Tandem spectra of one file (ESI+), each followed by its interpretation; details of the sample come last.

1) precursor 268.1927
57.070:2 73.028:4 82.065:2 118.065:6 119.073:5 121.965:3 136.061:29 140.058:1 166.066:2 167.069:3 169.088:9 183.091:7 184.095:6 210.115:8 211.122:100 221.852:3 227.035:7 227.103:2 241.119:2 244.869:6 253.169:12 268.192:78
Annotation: No formula scored well. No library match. RT = 278 s

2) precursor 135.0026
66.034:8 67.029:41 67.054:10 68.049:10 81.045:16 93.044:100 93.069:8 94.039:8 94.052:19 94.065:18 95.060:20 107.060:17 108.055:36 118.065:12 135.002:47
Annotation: No formula scored well. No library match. RT = 331 s

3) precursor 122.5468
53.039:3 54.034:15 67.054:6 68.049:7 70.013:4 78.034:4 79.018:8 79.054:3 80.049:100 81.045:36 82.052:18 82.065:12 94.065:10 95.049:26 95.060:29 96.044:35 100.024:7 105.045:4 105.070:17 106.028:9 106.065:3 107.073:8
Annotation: No formula scored well. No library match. RT = 335 s

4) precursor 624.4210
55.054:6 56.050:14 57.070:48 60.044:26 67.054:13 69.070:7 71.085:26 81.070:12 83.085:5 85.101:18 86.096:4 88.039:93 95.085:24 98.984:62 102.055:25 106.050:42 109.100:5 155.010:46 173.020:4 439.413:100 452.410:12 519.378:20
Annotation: Tentative formulas, best first: C31H63NO9P+ (score 0.79, explains 100%). Top candidate: [M+H]+ of C31H62NO9P. If C31H63NO9P+: main product ions: 519.378 C28H56O6P+, 452.410 C28H54NO3+, 439.413 C28H55O3+, 173.020 C3H10O6P+, 155.010 C3H8O5P+, 109.100 C8H13+, 106.050 C3H8NO3+, 102.055 C4H8NO2+, 98.984 H4O4P+, 95.085 C7H11+, 88.039 C3H6NO2+, 86.096 C5H12N+, 85.101 C6H13+, 83.085 C6H11+, 81.070 C6H9+, 71.085 C5H11+, 69.070 C5H9+, 67.054 C5H7+, 60.044 C2H6NO+, 57.070 C4H9+, 56.050 C3H6N+, 55.054 C4H7+. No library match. RT = 338 s

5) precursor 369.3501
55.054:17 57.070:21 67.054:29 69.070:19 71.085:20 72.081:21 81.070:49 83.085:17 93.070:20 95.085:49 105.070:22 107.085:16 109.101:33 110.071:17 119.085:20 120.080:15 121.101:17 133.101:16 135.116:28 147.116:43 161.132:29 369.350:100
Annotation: By mass alone: 161.132 C12H17+, 147.116 C11H15+, 135.116 C10H15+, 133.101 C10H13+, 121.101 C9H13+, 120.080 C8H10N+, 119.085 C9H11+, 110.071 C5H8N3+, 109.101 C8H13+, 107.085 C8H11+, 105.070 C8H9+, 95.085 C7H11+, 93.070 C7H9+, 83.085 C6H11+, 81.070 C6H9+, 72.081 C4H10N+, 71.085 C5H11+, 69.070 C5H9+, 67.054 C5H7+, 57.070 C4H9+, 55.054 C4H7+. No formula scored well. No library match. RT = 339 s

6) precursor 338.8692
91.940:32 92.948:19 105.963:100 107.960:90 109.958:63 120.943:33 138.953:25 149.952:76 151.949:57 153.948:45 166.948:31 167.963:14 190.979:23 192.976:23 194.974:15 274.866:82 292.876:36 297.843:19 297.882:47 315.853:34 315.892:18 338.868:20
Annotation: Reads as inorganic or metal-containing ion. RT = 344 s

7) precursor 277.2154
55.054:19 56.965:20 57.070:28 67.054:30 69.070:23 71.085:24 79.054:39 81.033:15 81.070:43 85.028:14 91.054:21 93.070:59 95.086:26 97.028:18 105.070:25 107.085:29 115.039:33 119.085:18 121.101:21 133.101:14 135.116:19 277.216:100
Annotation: By mass alone: 135.116 C10H15+, 133.101 C10H13+, 121.101 C9H13+, 119.085 C9H11+, 107.085 C8H11+, 105.070 C8H9+, 97.028 C5H5O2+, 95.086 C7H11+, 93.070 C7H9+, 91.054 C7H7+, 85.028 C4H5O2+, 81.070 C6H9+, 81.033 C5H5O+, 79.054 C6H7+, 71.085 C5H11+, 69.070 C5H9+, 67.054 C5H7+, 57.070 C4H9+, 55.054 C4H7+. No formula scored well. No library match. RT = 347 s

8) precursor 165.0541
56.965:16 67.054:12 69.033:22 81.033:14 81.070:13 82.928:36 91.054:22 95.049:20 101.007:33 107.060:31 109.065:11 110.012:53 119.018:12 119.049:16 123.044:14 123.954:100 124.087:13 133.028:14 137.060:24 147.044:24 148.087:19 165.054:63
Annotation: Composition C9H9O3+; not identified further. RT = 355 s

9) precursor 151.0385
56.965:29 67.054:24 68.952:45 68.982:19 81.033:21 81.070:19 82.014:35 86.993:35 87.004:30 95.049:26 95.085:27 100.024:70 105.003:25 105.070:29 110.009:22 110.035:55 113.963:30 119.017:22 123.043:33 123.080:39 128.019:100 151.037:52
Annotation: Composition C8H7O3+; not identified further. May be an in-source fragment. RT = 372 s

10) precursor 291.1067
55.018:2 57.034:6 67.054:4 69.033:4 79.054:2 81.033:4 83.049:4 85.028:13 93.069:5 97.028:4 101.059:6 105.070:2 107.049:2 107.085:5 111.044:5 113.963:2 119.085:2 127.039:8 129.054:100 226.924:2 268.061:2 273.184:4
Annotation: [M+H]+ of C12H18O8; a weak lead is 2,5-dimethyl-4-hydroxy-3(2H)-furanone beta-glucopyranoside, CC1=C(OC2OC(CO)C(O)C(O)C2O)C(=O)C(C)O1 or something close to it. Likely class: Organooxygen compounds. RT = 373 s.
Candidates for C12H18O8 [M+H]+, with the chance of each: 2,5-dimethyl-4-hydroxy-3(2H)-furanone beta-glucopyranoside, CC1=C(OC2OC(CO)C(O)C(O)C2O)C(=O)C(C)O1 0.30 | CC1=C(OC2OC(CO)C(O)C(O)C2O)C(=O)OC1C 0.07 | CC1=C(OC2OC(CO)C(O)C(O)C2O)OC(C)C1=O 0.04 | other 0.59
Fragment ions: 57.034 C3H5O+ | 67.054 C5H7+ | 69.033 C4H5O+ | 81.033 C5H5O+ | 83.049 C5H7O+ | 85.028 C4H5O2+ | 93.069 C7H9+ | 101.059 C5H9O2+ | 107.085 C8H11+ | 111.044 C6H7O2+ | 127.039 C6H7O3+ | 129.054 C6H9O3+

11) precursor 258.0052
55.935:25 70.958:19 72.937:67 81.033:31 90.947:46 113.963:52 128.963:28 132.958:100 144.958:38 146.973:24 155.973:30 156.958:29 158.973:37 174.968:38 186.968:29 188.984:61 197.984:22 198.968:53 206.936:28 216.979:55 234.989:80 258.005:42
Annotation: Reads as inorganic or metal-containing ion. RT = 392 s

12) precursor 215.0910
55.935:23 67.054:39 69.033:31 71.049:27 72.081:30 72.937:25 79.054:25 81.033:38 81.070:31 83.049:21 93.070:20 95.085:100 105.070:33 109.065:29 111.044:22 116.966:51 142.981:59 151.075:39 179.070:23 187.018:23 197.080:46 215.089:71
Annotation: Losses from the precursor: H2O to 197.080, 2 H2O to 179.070, CH2O2 + H2O to 151.075, C6H10O4 to 69.033. By mass alone: 151.075 C9H11O2+, 111.044 C6H7O2+, 109.065 C7H9O+, 105.070 C8H9+, 95.085 C7H11+, 93.070 C7H9+, 83.049 C5H7O+, 81.070 C6H9+, 81.033 C5H5O+, 79.054 C6H7+, 72.081 C4H10N+, 71.049 C4H7O+, 69.033 C4H5O+, 67.054 C5H7+. No formula scored well. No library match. RT = 402 s

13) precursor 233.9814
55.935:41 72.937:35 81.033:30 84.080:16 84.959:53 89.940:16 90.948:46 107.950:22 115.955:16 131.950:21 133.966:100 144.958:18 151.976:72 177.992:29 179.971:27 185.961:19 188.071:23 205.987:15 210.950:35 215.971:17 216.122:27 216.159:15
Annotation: Reads as inorganic or metal-containing ion. RT = 404 s

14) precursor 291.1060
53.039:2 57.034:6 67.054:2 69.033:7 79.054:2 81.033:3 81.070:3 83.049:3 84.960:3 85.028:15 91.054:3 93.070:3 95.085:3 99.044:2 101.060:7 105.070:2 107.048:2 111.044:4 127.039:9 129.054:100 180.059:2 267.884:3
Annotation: [M+H]+ of C12H18O8; a weak lead is 2,5-dimethyl-4-hydroxy-3(2H)-furanone beta-glucopyranoside, CC1=C(OC2OC(CO)C(O)C(O)C2O)C(=O)C(C)O1 or something close to it. RT = 424 s.
Candidates for C12H18O8 [M+H]+, with the chance of each: 2,5-dimethyl-4-hydroxy-3(2H)-furanone beta-glucopyranoside, CC1=C(OC2OC(CO)C(O)C(O)C2O)C(=O)C(C)O1 0.46 | CC1=C(OC2OC(CO)C(O)C(O)C2O)C(=O)OC1C 0.07 | CC1=C(OC2OC(CO)C(O)C(O)C2O)OC(C)C1=O 0.04 | other 0.43
Fragment ions: 57.034 C3H5O+ | 69.033 C4H5O+ | 85.028 C4H5O2+ | 101.060 C5H9O2+ | 127.039 C6H7O3+ | 129.054 C6H9O3+

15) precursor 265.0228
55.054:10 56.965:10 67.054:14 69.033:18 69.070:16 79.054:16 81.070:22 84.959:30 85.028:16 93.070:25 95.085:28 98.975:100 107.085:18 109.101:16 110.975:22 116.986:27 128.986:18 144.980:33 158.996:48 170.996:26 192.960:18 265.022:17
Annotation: Losses from the precursor: C6H12O6 to 84.959. By mass alone: 85.028 C4H5O2+, 69.033 C4H5O+, 55.054 C4H7+. No formula scored well. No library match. RT = 431 s

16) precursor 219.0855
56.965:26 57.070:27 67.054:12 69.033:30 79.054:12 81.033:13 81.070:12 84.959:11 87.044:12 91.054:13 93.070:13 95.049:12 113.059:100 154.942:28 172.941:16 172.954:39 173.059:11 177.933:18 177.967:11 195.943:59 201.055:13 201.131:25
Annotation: Best ion formula, uncertain: C9H15O6+. RT = 442 s

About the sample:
Species: Mus musculus
MS platform: Q Exactive
Study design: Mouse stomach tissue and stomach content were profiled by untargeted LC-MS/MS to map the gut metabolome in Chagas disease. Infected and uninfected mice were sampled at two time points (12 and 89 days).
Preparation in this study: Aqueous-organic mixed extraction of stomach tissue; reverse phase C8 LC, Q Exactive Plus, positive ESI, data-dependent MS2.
Material: stomach tissue
Method: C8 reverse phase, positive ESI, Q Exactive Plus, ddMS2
Title: Mice GIMap Stomach Positive
